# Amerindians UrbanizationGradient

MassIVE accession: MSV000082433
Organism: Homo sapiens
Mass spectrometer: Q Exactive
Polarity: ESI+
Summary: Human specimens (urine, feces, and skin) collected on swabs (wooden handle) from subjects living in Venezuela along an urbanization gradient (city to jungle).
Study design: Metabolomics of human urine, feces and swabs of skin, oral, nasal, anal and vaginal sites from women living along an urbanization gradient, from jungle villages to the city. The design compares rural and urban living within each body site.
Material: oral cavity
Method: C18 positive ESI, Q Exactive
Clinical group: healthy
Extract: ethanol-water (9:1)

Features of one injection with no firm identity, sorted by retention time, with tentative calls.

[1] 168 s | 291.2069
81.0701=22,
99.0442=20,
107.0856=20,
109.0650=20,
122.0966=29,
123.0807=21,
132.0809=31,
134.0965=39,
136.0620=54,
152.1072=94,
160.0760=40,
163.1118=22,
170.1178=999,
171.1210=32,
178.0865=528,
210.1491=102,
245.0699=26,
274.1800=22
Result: Best ion formula, uncertain: C17H27N2O2+. This scan alone may not settle the call.
Fragment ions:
- 210.1491 = C12H20NO2+ (loss of C5H7N)
- 178.0865 = C10H12NO2+ (loss of C7H15N)
- 170.1178 = C9H16NO2+ (loss of C8H11N)
- 160.0760 = C10H10NO+ (loss of C7H17NO)
- 152.1072 = C9H14NO+ (loss of C8H13NO)

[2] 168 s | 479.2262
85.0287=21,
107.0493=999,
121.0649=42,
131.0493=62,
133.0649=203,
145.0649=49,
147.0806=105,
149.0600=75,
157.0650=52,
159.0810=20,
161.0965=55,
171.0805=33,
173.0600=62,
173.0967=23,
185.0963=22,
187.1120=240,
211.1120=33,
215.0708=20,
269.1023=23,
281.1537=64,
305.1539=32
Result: [M+H]+ of C25H34O9; a weak lead is OCC1OC(OC(CCc2ccc(O)cc2)CC(O)CCc2ccc(O)cc2)C(O)C(O)C1O or something close to it.
Possible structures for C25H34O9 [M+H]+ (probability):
- OCC1OC(OC(CCc2ccc(O)cc2)CC(O)CCc2ccc(O)cc2)C(O)C(O)C1O (0.60)
- OCC1OC(OC(CCCCc2ccc(O)c(O)c2)CCc2ccc(O)cc2)C(O)C(O)C1O (0.05)
- not listed (0.35)
Fragment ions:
- 281.1537 = C19H21O2+ (loss of C6H14O7)
- 187.1120 = C13H15O+
- 173.0600 = C11H9O2+
- 161.0965 = C11H13O+
- 157.0650 = C11H9O+
- 149.0600 = C9H9O2+
- 147.0806 = C10H11O+
- 145.0649 = C10H9O+
- 133.0649 = C9H9O+
- 131.0493 = C9H7O+
- 121.0649 = C8H9O+
- 107.0493 = C7H7O+

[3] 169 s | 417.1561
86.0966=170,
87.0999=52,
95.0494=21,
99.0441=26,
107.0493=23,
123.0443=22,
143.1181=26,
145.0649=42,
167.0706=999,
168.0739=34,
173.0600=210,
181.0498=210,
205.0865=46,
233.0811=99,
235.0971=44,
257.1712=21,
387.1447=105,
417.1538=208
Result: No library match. Ranked ion formulas (unconfirmed): C23H21N4O4+ (90% of fragment height). Precursor loses CH2O to 387.1447. Low-mass fragments fit 86.0966 C5H12N+.

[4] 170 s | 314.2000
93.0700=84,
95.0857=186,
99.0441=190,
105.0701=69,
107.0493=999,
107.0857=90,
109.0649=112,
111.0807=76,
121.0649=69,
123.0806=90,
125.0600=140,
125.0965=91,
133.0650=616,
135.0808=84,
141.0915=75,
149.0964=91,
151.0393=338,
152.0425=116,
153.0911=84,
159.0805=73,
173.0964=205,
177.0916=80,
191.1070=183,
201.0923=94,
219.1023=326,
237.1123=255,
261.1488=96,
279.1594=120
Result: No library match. No formula scored well. Low-mass fragments fit 149.0964 C10H13O+, 111.0807 C7H11O+, 107.0857 C8H11+, 105.0701 C8H9+, 95.0857 C7H11+, 93.0700 C7H9+.

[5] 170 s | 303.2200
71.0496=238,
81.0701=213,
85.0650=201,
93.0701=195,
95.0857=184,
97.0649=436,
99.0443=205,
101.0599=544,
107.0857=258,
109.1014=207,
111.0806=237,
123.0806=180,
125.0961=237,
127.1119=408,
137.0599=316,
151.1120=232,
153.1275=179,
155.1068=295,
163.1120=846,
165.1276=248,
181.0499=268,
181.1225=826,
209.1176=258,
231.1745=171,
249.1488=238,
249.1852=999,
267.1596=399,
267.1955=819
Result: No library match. No formula scored well. Low-mass fragments fit 109.1014 C8H13+, 95.0857 C7H11+, 93.0701 C7H9+, 81.0701 C6H9+, 71.0496 C4H7O+.

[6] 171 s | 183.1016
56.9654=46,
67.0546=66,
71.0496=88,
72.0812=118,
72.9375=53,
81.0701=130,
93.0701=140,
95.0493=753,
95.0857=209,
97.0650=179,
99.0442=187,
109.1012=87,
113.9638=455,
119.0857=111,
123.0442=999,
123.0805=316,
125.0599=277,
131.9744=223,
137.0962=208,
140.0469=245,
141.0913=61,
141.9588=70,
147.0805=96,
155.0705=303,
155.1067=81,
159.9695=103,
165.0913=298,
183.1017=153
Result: Ion C10H15O3+, likely [M+H]+ of C10H14O3; structure open.
Fragment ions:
- 183.1017 = C10H15O3+ precursor
- 165.0913 = C10H13O2+ (loss of H2O)
- 155.1067 = C9H15O2+ (loss of CO)
- 155.0705 = C8H11O3+ (loss of C2H4)
- 147.0805 = C10H11O+ (loss of 2 H2O)
- 141.0913 = C8H13O2+ (loss of C2H2O)
- 140.0469 = C7H8O3+•
- 137.0962 = C9H13O+ (loss of CH2O2)
- 125.0599 = C7H9O2+ (loss of C3H6O)
- 123.0442 = C7H7O2+ (loss of C3H8O)
- 119.0857 = C9H11+ (loss of CH2O2 + H2O)
- 109.1012 = C8H13+ (loss of C2H2O3)
- 99.0442 = C5H7O2+ (loss of C5H8O)
- 97.0650 = C6H9O+ (loss of C4H6O2)
- 95.0857 = C7H11+ (loss of C3H4O3)
- 95.0493 = C6H7O+ (loss of C4H8O2)
- 93.0701 = C7H9+ (loss of C3H6O3)
- 81.0701 = C6H9+ (loss of C4H6O3)
- 71.0496 = C4H7O+ (loss of C6H8O2)
- 67.0546 = C5H7+ (loss of C5H8O3)

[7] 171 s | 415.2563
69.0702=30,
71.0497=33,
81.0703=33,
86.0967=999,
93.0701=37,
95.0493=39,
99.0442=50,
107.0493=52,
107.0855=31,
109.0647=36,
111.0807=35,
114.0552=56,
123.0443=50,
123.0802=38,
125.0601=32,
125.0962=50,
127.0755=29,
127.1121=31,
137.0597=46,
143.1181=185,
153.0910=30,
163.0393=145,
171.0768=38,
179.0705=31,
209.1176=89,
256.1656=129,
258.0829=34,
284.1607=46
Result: Ion C19H35N4O6+, likely [M+H]+ of C19H34N4O6; structure open. This scan alone may not settle the call.
Fragment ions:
- 284.1607 = C13H22N3O4+ (loss of C6H13NO2)
- 256.1656 = C12H22N3O3+ (loss of C7H13NO3)
- 209.1176 = C12H17O3+
- 163.0393 = C9H7O3+
- 143.1181 = C7H15N2O+
- 137.0597 = C8H9O2+
- 123.0443 = C7H7O2+
- 114.0552 = C5H8NO2+
- 107.0493 = C7H7O+
- 99.0442 = C5H7O2+
- 86.0967 = C5H12N+

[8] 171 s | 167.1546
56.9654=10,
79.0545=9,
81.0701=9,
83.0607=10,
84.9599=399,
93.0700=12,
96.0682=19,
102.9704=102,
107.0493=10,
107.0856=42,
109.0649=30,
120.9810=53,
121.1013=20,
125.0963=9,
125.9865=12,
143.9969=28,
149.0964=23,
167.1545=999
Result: Best ion formula, uncertain: C10H19N2+. The call may need more than this one scan.

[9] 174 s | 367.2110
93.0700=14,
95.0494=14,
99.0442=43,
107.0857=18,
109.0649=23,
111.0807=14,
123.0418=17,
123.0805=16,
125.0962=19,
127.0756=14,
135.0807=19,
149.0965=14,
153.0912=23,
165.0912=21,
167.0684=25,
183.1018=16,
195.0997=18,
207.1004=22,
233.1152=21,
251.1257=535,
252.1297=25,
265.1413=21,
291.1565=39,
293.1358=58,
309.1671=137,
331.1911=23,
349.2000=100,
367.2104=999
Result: Likely magnesium adduct ion: MgC16H36O5Cl+.

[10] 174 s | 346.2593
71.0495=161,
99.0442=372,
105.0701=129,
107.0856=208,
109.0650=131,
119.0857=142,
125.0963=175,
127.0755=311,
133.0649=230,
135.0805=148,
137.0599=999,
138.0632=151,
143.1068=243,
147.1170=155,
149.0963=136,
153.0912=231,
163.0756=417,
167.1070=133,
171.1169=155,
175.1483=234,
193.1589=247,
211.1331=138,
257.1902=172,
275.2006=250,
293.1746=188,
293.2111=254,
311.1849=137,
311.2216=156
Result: Ion C18H36NO5+, likely [M+NH4]+ of C18H32O5; structure open.
Fragment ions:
- 311.2216 = C18H31O4+ (loss of H2O + NH3)
- 293.2111 = C18H29O3+ (loss of 2 H2O + NH3)
- 275.2006 = C18H27O2+ (loss of H9NO3)
- 257.1902 = C18H25O+ (loss of H11NO4)
- 175.1483 = C13H19+ (loss of C5H17NO5)
- 171.1169 = C13H15+ (loss of C5H21NO5)
- 167.1070 = C10H15O2+ (loss of C8H21NO3)
- 163.0756 = C10H11O2+ (loss of C8H25NO3)
- 153.0912 = C9H13O2+ (loss of C9H23NO3)
- 149.0963 = C10H13O+ (loss of C8H23NO4)
- 147.1170 = C11H15+ (loss of C7H21NO5)
- 143.1068 = C8H15O2+
- 137.0599 = C8H9O2+
- 133.0649 = C9H9O+
- 127.0755 = C7H11O2+
- 119.0857 = C9H11+
- 109.0650 = C7H9O+
- 107.0856 = C8H11+
- 105.0701 = C8H9+
- 99.0442 = C5H7O2+
- 71.0495 = C4H7O+

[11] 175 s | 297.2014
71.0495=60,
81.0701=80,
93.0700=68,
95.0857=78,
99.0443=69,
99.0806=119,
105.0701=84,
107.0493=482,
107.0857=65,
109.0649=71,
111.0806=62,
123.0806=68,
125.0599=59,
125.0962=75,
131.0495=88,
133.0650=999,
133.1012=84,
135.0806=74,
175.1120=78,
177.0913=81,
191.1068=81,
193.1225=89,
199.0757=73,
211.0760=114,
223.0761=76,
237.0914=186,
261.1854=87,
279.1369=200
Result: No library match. No formula scored well. Low-mass fragments fit 107.0857 C8H11+, 105.0701 C8H9+, 95.0857 C7H11+, 93.0700 C7H9+, 81.0701 C6H9+, 71.0495 C4H7O+.

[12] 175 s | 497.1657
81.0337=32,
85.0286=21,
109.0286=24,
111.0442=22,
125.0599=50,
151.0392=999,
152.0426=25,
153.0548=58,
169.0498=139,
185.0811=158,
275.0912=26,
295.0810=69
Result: [M+H]+ of C23H28O12; a weak lead is COc1cc(C(=O)OCC2OC(Oc3cc(OC)c(OC)c(OC)c3)C(O)C(O)C2O)ccc1O or something close to it.
Possible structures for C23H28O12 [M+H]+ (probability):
- COc1cc(C(=O)OCC2OC(Oc3cc(OC)c(OC)c(OC)c3)C(O)C(O)C2O)ccc1O (0.53)
- not listed (0.47)
Fragment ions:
- 295.0810 = C14H15O7+
- 185.0811 = C9H13O4+
- 169.0498 = C8H9O4+
- 153.0548 = C8H9O3+
- 151.0392 = C8H7O3+
- 125.0599 = C7H9O2+

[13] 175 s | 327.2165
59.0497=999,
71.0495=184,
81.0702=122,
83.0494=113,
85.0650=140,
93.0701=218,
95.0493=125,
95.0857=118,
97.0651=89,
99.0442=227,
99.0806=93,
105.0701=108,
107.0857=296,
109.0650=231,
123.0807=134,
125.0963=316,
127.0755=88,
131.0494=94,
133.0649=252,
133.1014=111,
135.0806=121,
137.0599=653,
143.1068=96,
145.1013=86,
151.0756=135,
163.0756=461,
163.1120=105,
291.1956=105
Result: Ion C18H31O5+, likely [M+H]+ of C18H30O5; structure open.
Fragment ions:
- 291.1956 = C18H27O3+ (loss of 2 H2O)
- 163.1120 = C11H15O+ (loss of C7H16O4)
- 163.0756 = C10H11O2+ (loss of C8H20O3)
- 151.0756 = C9H11O2+ (loss of C9H20O3)
- 145.1013 = C11H13+ (loss of C7H18O5)
- 143.1068 = C8H15O2+ (loss of C10H16O3)
- 137.0599 = C8H9O2+ (loss of C10H22O3)
- 133.0649 = C9H9O+ (loss of C9H22O4)
- 131.0494 = C9H7O+ (loss of C9H24O4)
- 127.0755 = C7H11O2+
- 109.0650 = C7H9O+
- 107.0857 = C8H11+
- 105.0701 = C8H9+
- 99.0806 = C6H11O+
- 99.0442 = C5H7O2+
- 97.0651 = C6H9O+
- 95.0857 = C7H11+
- 95.0493 = C6H7O+
- 93.0701 = C7H9+
- 85.0650 = C5H9O+
- 83.0494 = C5H7O+
- 81.0702 = C6H9+
- 71.0495 = C4H7O+
- 59.0497 = C3H7O+

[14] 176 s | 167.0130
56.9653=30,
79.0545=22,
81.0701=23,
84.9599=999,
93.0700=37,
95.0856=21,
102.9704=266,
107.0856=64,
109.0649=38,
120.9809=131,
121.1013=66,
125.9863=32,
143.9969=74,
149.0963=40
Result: Reads as inorganic or metal-containing ion.

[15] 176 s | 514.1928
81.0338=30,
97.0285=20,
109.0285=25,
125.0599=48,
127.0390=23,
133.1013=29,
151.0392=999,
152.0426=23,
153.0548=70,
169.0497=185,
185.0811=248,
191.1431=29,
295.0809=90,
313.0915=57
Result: [M+NH4]+ of C23H28O12; a weak lead is COc1cc(C(=O)OCC2OC(Oc3cc(OC)c(OC)c(OC)c3)C(O)C(O)C2O)ccc1O or something close to it.
Possible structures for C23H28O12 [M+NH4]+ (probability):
- COc1cc(C(=O)OCC2OC(Oc3cc(OC)c(OC)c(OC)c3)C(O)C(O)C2O)ccc1O (0.30)
- not listed (0.70)
Fragment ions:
- 313.0915 = C14H17O8+
- 295.0809 = C14H15O7+
- 185.0811 = C9H13O4+
- 169.0497 = C8H9O4+
- 153.0548 = C8H9O3+
- 151.0392 = C8H7O3+
- 125.0599 = C7H9O2+
